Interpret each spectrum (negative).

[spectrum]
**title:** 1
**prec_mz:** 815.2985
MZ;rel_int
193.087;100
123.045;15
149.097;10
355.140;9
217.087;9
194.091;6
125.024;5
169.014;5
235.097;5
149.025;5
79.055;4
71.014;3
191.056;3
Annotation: Assigned ions: 355.140 C17H23O8-, 193.087 C11H13O3-, 149.097 C10H13O-, 123.045 C7H7O2-. Best ion formula, uncertain: C37H51O20-. Confidence 0.60. Energy setting: 27.5.

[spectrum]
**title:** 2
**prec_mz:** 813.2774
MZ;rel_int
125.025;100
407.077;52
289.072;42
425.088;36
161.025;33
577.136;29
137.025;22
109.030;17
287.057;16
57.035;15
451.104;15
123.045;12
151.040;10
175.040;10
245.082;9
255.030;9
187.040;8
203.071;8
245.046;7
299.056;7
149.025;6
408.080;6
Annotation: Fragments: 425.088 C22H17O9-, 407.077 C22H15O8-, 289.072 C15H13O6-, 125.025 C6H5O3-. Best ion formula, uncertain: C44H45O15-. Confidence 0.57. Energy setting: 27.5.

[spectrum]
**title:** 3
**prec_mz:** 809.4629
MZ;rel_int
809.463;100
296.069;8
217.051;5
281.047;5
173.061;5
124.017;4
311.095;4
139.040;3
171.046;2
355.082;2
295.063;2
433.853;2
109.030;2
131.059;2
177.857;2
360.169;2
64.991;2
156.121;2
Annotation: Fragments with one fitting formula: 139.040 C7H7O3-, 109.030 C6H5O2-. Energy setting: 27.5.

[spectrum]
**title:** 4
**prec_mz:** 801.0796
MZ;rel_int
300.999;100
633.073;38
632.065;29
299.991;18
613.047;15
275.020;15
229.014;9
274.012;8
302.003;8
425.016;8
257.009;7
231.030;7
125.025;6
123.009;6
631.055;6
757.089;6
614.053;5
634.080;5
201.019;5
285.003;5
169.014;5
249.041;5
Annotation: Peaks explained: 633.073 C27H21O18-, 613.047 C27H17O17-, 275.020 C13H7O7-. [M-H]- of C34H26O23; a weak lead is O=C(OC1OC2COC(=O)c3cc(Oc4c(C(=O)O)cc(O)c(O)c4O)c(O)c(O)c3-c3c(cc(O)c(O)c3O)C(=O)OC(C2O)C1O)c1cc(O)c(O)c(O)c1 or something close to it. Confidence 0.52. Energy setting: 27.5.

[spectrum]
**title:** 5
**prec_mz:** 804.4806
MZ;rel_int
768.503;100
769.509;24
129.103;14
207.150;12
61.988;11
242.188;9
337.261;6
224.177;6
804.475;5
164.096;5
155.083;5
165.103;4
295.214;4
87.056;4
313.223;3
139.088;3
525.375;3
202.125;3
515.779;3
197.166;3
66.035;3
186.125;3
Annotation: Precursor loses HCl to 768.503. Fragments with one fitting formula: 129.103 C6H13N2O-. Energy setting: 27.5.

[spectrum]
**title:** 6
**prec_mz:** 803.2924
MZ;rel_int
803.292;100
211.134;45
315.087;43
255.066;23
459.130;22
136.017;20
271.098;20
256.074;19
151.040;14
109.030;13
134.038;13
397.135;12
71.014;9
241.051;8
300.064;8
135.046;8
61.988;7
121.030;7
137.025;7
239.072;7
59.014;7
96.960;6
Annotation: Fragments with one fitting formula: 109.030 C6H5O2-, 71.014 C3H3O2-, 59.014 C2H3O2-. Energy setting: 27.5.

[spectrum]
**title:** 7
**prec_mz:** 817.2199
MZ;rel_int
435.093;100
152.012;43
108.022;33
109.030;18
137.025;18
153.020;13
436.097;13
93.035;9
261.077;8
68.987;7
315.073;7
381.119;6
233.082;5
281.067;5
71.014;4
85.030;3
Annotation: Fragment formulas: 435.093 C20H19O11-, 153.020 C7H5O4-, 137.025 C7H5O3-, 109.030 C6H5O2-. Best ion formula, uncertain: C38H41O20-. Confidence 0.60. Energy setting: 27.5.

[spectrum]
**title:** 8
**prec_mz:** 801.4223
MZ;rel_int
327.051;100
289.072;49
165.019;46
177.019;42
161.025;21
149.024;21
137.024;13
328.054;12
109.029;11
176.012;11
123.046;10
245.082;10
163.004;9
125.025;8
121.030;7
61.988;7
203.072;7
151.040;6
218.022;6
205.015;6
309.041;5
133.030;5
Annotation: Fragments with one fitting formula: 125.025 C6H5O3-, 123.046 C7H7O2-, 109.029 C6H5O2-. Energy setting: 27.5.

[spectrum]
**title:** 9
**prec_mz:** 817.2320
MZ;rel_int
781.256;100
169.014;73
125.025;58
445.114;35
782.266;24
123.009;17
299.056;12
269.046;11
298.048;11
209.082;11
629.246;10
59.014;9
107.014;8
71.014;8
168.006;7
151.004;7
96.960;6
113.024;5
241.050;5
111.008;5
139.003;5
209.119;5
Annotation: Precursor loses HCl to 781.256. Fragments with one fitting formula: 125.025 C6H5O3-, 71.014 C3H3O2-, 59.014 C2H3O2-. Energy setting: 27.5.

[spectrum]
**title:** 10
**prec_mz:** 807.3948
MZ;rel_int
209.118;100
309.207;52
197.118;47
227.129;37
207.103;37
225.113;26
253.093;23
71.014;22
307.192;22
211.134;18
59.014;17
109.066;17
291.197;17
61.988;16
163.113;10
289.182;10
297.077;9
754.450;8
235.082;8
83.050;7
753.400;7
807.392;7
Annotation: Fragments with one fitting formula: 109.066 C7H9O-, 71.014 C3H3O2-, 59.014 C2H3O2-. Energy setting: 27.5.

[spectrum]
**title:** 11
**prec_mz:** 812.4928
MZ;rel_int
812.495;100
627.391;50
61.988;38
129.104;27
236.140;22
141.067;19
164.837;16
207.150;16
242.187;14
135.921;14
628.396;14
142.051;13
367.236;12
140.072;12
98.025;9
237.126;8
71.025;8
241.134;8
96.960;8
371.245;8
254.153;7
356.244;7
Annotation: Fragments with one fitting formula: 142.051 C6H8NO3-, 141.067 C6H9N2O2-, 129.104 C6H13N2O-. Energy setting: 27.5.

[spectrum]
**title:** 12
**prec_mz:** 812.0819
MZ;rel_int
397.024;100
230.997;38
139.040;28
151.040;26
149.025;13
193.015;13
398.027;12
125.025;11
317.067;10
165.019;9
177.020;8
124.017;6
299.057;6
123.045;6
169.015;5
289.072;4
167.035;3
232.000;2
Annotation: Fragments with one fitting formula: 139.040 C7H7O3-, 125.025 C6H5O3-, 123.045 C7H7O2-. Energy setting: 27.5.

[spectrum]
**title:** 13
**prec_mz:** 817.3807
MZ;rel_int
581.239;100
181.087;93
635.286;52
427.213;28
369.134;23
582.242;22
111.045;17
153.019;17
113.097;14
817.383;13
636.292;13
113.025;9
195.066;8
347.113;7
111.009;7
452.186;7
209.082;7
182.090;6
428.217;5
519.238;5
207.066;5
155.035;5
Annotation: Fragments with one fitting formula: 113.097 C7H13O-, 113.025 C5H5O3-, 111.045 C6H7O2-. Energy setting: 27.5.

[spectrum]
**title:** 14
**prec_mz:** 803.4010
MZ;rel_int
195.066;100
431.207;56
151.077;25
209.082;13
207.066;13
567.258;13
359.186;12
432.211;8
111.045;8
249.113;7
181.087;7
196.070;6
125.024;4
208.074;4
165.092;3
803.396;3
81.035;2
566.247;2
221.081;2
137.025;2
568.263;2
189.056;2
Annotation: Assigned ions: 431.207 C24H31O7-, 359.186 C21H27O5-, 209.082 C11H13O4-, 207.066 C11H11O4-, 195.066 C10H11O4-, 151.077 C9H11O2-. Ion C46H59O12-, likely [M-H]- of C46H60O12; structure open. Confidence 0.72. Energy setting: 27.5.

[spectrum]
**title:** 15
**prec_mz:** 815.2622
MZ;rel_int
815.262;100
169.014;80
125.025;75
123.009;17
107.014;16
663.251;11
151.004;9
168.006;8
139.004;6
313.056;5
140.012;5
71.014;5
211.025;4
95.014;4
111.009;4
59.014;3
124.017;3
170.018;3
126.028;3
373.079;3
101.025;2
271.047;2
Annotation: Main product ions: 169.014 C7H5O5-, 125.025 C6H5O3-. Best ion formula, uncertain: C36H47O21-. Confidence 0.84. Energy setting: 27.5.

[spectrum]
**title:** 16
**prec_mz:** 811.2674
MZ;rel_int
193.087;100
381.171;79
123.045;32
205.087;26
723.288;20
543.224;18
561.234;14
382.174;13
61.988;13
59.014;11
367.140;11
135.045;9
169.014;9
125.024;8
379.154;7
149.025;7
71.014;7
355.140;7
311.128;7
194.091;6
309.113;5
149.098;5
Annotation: Fragment formulas: 381.171 C23H25O5-, 193.087 C11H13O3-, 123.045 C7H7O2-. Best ion formula, uncertain: C37H47O20-. Confidence 0.58. Energy setting: 27.5.

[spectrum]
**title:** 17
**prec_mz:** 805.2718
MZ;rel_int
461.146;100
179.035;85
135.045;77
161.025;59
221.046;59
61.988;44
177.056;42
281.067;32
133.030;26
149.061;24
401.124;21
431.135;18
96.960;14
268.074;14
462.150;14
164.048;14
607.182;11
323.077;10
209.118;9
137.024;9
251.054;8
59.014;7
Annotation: Fragments with one fitting formula: 59.014 C2H3O2-. Energy setting: 27.5.

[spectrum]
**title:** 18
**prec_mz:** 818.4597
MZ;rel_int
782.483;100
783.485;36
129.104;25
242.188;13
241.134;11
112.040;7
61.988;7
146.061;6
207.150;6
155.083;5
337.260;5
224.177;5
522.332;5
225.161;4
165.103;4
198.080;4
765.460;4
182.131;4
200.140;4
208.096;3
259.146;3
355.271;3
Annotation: Precursor loses HCl to 782.483. Fragments with one fitting formula: 155.083 C7H11N2O2-, 129.104 C6H13N2O-, 112.040 C5H6NO2-. Energy setting: 27.5.

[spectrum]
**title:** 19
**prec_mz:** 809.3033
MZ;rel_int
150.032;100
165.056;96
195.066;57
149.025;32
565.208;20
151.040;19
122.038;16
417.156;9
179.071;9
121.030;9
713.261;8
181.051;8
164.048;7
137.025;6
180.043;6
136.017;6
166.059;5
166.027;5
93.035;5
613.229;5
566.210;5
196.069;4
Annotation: Main product ions: 565.208 C31H33O10-, 417.156 C22H25O8-, 195.066 C10H11O4-, 165.056 C9H9O3-, 151.040 C8H7O3-, 149.025 C8H5O3-. [M-H]- of C42H50O16; a weak lead is COc1cc(C(O)C(CO)Oc2c(OC)cc(C3OCC4C(c5cc(OC)c(OC(CO)C(O)c6ccc(O)c(OC)c6)c(OC)c5)OCC34)cc2OC)ccc1O or something close to it. Confidence 0.52. Energy setting: 27.5.
Possible structures for C42H50O16 [M-H]- (probability): COc1cc(C(O)C(CO)Oc2c(OC)cc(C3OCC4C(c5cc(OC)c(OC(CO)C(O)c6ccc(O)c(OC)c6)c(OC)c5)OCC34)cc2OC)ccc1O 17%; COc1cc(C(O)C(CO)Oc2ccc(C(O)C(CO)Oc3c(OC)cc(C4OCC5C(c6cc(OC)c(O)c(OC)c6)OCC45)cc3OC)cc2OC)ccc1O 8%; COc1cc(C(O)C(CO)Oc2c(OC)cc(C3OCC4C(c5cc(OC)c(OC(CO)C(O)c6cccc(O)c6OC)c(OC)c5)OCC34)cc2OC)ccc1O 3%; none of these 72%

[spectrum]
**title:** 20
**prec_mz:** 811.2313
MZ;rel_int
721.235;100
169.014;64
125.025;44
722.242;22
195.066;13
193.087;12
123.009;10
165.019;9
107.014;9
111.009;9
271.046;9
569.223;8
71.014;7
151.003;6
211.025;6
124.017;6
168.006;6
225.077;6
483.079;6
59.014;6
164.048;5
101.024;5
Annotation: Peaks explained: 721.235 C34H41O17-, 195.066 C10H11O4-, 193.087 C11H13O3-, 169.014 C7H5O5-, 165.019 C8H5O4-, 125.025 C6H5O3-. Best ion formula, uncertain: C36H43O21-. Confidence 0.60. Energy setting: 27.5.

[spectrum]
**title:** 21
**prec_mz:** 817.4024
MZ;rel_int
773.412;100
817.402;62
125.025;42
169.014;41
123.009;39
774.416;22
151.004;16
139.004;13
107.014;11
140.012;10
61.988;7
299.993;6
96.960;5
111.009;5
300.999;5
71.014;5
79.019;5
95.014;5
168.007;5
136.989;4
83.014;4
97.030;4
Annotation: Peaks explained: 773.412 C42H61O13-, 125.025 C6H5O3-. Ion C43H61O15-, likely [M-H]- of C43H62O15; structure open. Confidence 0.87. Energy setting: 27.5.
Possible structures for C43H62O15 [M-H]- (probability): CC1(C)CCC2(C(=O)O)CCC3(C)C(=CCC4C5(C)CC(O)C(OC6OC(COC(=O)c7cc(O)c(O)c(O)c7)C(O)C(O)C6O)C(C)(CO)C5CCC43C)C2C1O 18%; CC1CCC2(C(=O)OC3OC(CO)C(O)C(O)C3O)CCC3(C)C(=CCC4C5(C)CC(O)C(OC(=O)c6cc(O)c(O)c(O)c6)C(C)(CO)C5CCC43C)C2C1(C)O 4%; none of these 78%

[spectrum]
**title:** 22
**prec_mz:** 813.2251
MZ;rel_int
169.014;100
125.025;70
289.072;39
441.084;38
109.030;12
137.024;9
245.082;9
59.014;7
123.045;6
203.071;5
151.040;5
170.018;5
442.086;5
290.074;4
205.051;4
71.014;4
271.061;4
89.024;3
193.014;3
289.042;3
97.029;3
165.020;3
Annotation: Fragment formulas: 289.072 C15H13O6-, 169.014 C7H5O5-, 125.025 C6H5O3-. Best ion formula, uncertain: C39H41O19-. Confidence 0.66. Energy setting: 27.5.

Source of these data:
Species named by the depositors: Callistemon rigidus
Instrument: Q Exactive
Study: Reference metabolome of Callistemon rigidus, several tissues, redundant spectra removed
